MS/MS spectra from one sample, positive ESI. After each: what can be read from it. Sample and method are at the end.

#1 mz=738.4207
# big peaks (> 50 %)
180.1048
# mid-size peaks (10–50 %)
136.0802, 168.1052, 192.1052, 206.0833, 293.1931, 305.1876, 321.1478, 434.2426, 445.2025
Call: Best ion formula, uncertain: C42H60NO10+. This ion alone may not settle the call. Retention time: 6.9 min.

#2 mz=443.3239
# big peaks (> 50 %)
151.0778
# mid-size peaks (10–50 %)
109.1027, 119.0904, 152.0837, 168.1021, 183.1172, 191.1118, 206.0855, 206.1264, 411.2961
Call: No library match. Formula: undetermined. Neutral losses: CH4O to 411.2961. Retention time: 7.7 min.

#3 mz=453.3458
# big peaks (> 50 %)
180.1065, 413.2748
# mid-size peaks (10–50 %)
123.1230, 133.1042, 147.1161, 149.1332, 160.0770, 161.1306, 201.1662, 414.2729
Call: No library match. Formula: undetermined. Small ions: 149.1332 C11H17+. Retention time: 7.5 min.

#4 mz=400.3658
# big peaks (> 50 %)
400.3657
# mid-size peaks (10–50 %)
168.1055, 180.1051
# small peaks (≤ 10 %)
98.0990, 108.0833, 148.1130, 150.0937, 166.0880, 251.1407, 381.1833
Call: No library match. Formula: undetermined. Small ions: 148.1130 C10H14N+. Retention time: 6.5 min.

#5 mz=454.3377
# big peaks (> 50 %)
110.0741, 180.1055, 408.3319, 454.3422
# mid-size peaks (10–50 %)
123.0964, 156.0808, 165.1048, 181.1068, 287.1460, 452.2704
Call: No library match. Formula: undetermined. Neutral losses: CH2O2 to 408.3319. Small ions: 156.0808 C11H10N+. Retention time: 6.1 min.

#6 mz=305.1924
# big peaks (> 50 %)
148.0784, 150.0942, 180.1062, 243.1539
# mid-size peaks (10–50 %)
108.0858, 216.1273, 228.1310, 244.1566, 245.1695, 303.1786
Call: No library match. Formula: undetermined. Neutral losses: C2H4O2 to 245.1695. Retention time: 6.5 min.

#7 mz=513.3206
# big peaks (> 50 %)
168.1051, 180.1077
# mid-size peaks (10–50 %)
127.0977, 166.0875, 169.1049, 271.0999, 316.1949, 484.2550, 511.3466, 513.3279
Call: Best ion formula, uncertain: C29H46NaO6+. This ion alone may not settle the call. Much of the strong signal is not assigned to this ion. Retention time: 6.7 min.

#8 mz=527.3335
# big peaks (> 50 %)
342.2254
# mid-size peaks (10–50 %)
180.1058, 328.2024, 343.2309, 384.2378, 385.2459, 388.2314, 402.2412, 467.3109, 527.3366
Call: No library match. Formula: undetermined. Neutral losses: C2H4O2 to 467.3109. Retention time: 6.7 min.

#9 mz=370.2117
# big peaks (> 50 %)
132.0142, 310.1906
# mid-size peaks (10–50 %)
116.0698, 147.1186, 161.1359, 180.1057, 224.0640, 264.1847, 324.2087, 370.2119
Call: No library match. Formula: undetermined. Neutral losses: C2H4O2 to 310.1906. Small ions: 116.0698 C5H10NO2+. Retention time: 7.2 min.

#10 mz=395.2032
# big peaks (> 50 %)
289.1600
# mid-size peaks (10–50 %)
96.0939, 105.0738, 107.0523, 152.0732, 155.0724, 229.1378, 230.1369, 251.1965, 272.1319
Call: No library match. Formula: undetermined. Retention time: 6.8 min.

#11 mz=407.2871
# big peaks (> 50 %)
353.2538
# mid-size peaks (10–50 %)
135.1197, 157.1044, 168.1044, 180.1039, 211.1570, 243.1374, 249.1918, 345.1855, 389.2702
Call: Best ion formula, uncertain: C23H39N2O4+. This scan alone may not settle the call. Much of the strong signal is not assigned to this ion. Retention time: 6.4 min.

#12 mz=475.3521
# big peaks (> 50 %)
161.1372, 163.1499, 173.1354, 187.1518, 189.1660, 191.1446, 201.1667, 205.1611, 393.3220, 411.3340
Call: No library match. Formula: undetermined. Neutral losses: CH2O2 + H2O to 411.3340. Retention time: 7.1 min.

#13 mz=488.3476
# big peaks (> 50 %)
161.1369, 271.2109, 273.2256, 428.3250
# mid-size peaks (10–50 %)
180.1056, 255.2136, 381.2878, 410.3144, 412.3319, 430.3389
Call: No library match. Formula: undetermined. Neutral losses: C2H4O2 to 428.3250. Retention time: 6.4 min.

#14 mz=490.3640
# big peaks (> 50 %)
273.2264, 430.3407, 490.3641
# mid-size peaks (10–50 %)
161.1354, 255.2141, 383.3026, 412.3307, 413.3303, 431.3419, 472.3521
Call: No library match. Formula: undetermined. Neutral losses: H2O to 472.3521, C2H4O2 to 430.3407. Retention time: 6.7 min.

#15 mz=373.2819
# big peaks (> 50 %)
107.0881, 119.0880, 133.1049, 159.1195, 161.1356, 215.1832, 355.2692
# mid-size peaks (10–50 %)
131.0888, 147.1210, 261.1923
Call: Best ion formula, uncertain: C23H37N2O2+. This scan alone may not settle the call. Much of the strong signal is not assigned to this ion. Retention time: 7.4 min.

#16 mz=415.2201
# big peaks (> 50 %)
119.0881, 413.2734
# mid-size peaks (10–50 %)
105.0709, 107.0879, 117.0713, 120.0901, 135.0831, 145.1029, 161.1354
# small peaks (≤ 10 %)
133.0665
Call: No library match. Formula: undetermined. Small ions: 105.0709 C8H9+. Retention time: 8.1 min.

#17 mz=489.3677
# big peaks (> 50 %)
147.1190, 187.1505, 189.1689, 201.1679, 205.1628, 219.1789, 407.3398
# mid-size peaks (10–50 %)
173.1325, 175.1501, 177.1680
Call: Best ion formula, uncertain: C29H49N2O4+. This ion alone may not settle the call. Much of the strong signal is not assigned to this ion. Retention time: 7.5 min.

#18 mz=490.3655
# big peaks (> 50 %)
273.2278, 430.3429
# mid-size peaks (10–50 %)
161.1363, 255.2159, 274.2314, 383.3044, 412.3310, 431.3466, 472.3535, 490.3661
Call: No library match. Formula: undetermined. Neutral losses: H2O to 472.3535, C2H4O2 to 430.3429. Retention time: 6.1 min.

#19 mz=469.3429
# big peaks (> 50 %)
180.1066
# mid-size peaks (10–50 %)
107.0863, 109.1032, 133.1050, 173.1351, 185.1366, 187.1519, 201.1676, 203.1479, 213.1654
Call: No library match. Formula: undetermined. Small ions: 107.0863 C8H11+. Retention time: 6.6 min.

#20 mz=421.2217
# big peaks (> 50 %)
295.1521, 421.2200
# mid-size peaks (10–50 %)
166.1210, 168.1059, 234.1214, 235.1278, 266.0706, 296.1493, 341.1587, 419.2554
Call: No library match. Formula: undetermined. Retention time: 6.1 min.

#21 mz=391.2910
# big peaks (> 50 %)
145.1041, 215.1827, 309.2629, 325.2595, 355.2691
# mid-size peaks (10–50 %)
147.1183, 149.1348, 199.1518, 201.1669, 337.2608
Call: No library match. Formula: undetermined. Neutral losses: 2 H2O to 355.2691, 3 H2O to 337.2608. Retention time: 7.8 min.

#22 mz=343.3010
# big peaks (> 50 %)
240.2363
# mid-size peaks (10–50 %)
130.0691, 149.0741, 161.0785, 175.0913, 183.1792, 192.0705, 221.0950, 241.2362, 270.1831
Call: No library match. Formula: undetermined. Retention time: 7.1 min.

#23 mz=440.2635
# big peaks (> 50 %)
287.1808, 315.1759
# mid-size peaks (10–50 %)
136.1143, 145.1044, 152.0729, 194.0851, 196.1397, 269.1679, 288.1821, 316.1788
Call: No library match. Formula: undetermined. Retention time: 7.3 min.

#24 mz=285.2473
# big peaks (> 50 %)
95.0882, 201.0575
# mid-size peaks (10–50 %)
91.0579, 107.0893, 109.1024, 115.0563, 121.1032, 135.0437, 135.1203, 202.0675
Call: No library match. Formula: undetermined. Retention time: 8.1 min.

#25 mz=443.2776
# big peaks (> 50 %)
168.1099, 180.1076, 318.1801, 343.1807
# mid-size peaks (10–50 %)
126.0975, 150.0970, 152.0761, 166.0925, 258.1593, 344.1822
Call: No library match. Formula: undetermined. Retention time: 6.4 min.

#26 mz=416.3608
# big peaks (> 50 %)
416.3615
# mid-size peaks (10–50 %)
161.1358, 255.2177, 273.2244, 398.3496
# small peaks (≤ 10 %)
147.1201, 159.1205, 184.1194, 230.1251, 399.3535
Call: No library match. Formula: undetermined. Neutral losses: H2O to 398.3496. Retention time: 6.8 min.

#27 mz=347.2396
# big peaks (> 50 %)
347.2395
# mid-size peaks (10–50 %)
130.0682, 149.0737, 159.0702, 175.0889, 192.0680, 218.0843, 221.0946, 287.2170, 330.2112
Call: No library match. Formula: undetermined. Neutral losses: NH3 to 330.2112, C2H4O2 to 287.2170. Retention time: 7.1 min.

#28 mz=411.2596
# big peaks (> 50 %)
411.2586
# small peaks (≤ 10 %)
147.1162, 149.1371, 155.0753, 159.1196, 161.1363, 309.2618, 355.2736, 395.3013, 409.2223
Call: Best ion formula, uncertain: C20H35N4O5+. The call may need more than this one scan. Retention time: 8.0 min.

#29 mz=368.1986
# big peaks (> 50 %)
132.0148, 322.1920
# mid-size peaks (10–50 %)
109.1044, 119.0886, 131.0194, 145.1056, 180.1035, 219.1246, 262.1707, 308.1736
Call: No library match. Formula: undetermined. Neutral losses: CH2O2 to 322.1920. Retention time: 6.6 min.

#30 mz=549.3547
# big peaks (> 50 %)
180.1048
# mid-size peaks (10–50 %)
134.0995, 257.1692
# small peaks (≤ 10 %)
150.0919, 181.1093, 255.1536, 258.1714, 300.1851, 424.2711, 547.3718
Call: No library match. Ranked ion formulas (unconfirmed): C27H53N2O7S+, score 0.09. Small ions: 150.0919 C9H12NO+. Retention time: 7.3 min.

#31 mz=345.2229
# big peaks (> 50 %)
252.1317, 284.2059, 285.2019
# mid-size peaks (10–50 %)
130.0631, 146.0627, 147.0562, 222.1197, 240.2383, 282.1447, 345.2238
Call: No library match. Formula: undetermined. Neutral losses: C2H4O2 to 285.2019. Retention time: 7.3 min.

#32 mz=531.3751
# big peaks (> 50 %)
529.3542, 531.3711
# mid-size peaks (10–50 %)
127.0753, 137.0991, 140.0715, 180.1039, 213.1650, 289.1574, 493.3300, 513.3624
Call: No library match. Formula: undetermined. Neutral losses: H2O to 513.3624. Small ions: 140.0715 C7H10NO2+. Retention time: 7.8 min.

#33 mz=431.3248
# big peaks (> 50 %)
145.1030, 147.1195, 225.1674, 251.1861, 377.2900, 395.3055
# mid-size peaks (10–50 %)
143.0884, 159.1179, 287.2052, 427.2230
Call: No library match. Formula: undetermined. Neutral losses: 2 H2O to 395.3055, 3 H2O to 377.2900. Retention time: 8.0 min.

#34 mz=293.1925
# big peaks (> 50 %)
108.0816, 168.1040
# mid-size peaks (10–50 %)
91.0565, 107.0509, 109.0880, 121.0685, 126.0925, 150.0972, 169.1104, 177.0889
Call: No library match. Formula: undetermined. Retention time: 7.0 min.

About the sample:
The study covers: Homo sapiens, Rattus norvegicus
MS platform: maXis
Preparation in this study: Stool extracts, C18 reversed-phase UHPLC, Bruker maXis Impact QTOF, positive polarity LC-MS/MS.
Material: stool
Method: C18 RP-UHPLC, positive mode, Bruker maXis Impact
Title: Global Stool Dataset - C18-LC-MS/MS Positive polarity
